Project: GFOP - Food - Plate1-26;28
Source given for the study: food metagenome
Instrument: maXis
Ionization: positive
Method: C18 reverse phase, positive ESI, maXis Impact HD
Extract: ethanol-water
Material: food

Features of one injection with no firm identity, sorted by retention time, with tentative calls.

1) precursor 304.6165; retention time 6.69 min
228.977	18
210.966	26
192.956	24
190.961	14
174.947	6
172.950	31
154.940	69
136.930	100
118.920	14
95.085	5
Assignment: Likely inorganic or metal-containing ion.

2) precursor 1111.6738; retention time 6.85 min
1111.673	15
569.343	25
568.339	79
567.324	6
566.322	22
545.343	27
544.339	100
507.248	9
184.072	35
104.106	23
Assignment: The ion is C58H101N2O14P2+. Another ion of the same compound would help confirm this. Much of the strong signal is not assigned to this ion.

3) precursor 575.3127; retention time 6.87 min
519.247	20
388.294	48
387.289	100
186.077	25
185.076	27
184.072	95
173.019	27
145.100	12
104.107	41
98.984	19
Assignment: Losses from the precursor: C4H8 to 519.247. By mass alone: 145.100 C11H13+, 104.107 C5H14NO+. Often a marker: 104.107 (choline); isomers are possible.

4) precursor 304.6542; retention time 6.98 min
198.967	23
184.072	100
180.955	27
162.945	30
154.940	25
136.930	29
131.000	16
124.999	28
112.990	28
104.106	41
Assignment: By mass alone: 104.106 C5H14NO+. Often a marker: 104.106 (choline); isomers are possible.

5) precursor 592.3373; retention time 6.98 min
592.336	19	C30H52NNaO7P+ precursor
552.343	7	C30H51NO6P+
534.268	29
533.263	100	C27H43NaO7P+
505.202	12
387.289	8
369.208	9
184.072	11
146.981	17	C2H5NaO4P+
104.106	37	C5H14NO+
Assignment: Tentatively the lipid LPC 22:5 (C30H52NO7P, [M+Na]+).

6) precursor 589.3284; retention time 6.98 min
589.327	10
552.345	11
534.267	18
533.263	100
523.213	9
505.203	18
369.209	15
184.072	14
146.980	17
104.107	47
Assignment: Losses from the precursor: C4H8 to 533.263. By mass alone: 104.107 C5H14NO+. Often a marker: 104.107 (choline); isomers are possible.

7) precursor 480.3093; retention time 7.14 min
340.293	20
339.287	100	C21H39O3+
308.295	15
195.002	13
184.071	39	C5H15NO4P+
145.100	14	C11H13+
131.084	15
124.998	14
104.105	19
98.984	29	H4O4P+
Assignment: Ion formula probably C23H47NO7P+. Likely class: Glycerophospholipids.

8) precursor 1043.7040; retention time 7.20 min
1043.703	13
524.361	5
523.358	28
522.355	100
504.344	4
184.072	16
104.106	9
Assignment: The ion is C52H105N2O14P2+. Much of the strong signal is not assigned to this ion.

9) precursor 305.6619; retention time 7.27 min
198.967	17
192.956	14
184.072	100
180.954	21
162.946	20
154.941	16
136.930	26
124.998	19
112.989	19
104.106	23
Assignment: By mass alone: 104.106 C5H14NO+. Often a marker: 104.106 (choline); isomers are possible.

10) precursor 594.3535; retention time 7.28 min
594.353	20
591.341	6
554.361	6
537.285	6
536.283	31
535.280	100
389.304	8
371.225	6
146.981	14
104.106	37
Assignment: Ion formula probably C30H54NNaO7P+.

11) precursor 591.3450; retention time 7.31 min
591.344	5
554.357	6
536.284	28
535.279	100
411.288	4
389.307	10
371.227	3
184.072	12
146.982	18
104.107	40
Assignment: Losses from the precursor: C4H8 to 535.279. By mass alone: 104.107 C5H14NO+. Often a marker: 104.107 (choline); isomers are possible.

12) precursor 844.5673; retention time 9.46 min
844.567	12	C45H83NO11P+ precursor
784.574	5
783.569	14	C44H82NO8P+•
782.569	16
724.495	6
723.495	6
600.508	6
185.073	7
184.072	100	C5H15NO4P+
146.981	7
Assignment: Ion formula probably C45H83NO11P+.

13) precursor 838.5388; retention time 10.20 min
782.570	4
699.528	6
698.523	26	C43H73NO4P+
697.519	46	C43H72NO4P+•
656.578	5
655.561	14
185.076	5
184.072	100	C5H15NO4P+
146.982	3
131.085	4
Assignment: Ion formula probably C49H77NO8P+. Likely class: Glycerophospholipids.

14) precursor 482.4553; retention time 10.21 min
264.270	3
254.249	12
237.239	22
236.237	100	C16H30N+
228.230	4
224.234	12
Assignment: Likely the lipid Cer 30:1;O2 (C30H59NO3, [M+H]+).

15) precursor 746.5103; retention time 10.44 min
744.588	7
606.550	27
605.549	52
603.539	5
386.277	22
385.274	70
362.245	15
264.266	5	C18H34N+
185.076	6
184.072	100	C5H15NO4P+
Assignment: Ion formula probably C43H73NO7P+. Likely class: Glycerophospholipids.

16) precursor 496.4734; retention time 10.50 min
478.467	5
408.786	8
269.270	9
268.265	13
265.265	6
264.268	16	C18H34N+
251.257	13
250.251	100	C17H32N+
238.250	5
236.239	18
Assignment: Tentatively the lipid Cer 31:1;O2 (C31H61NO3, [M+H]+).
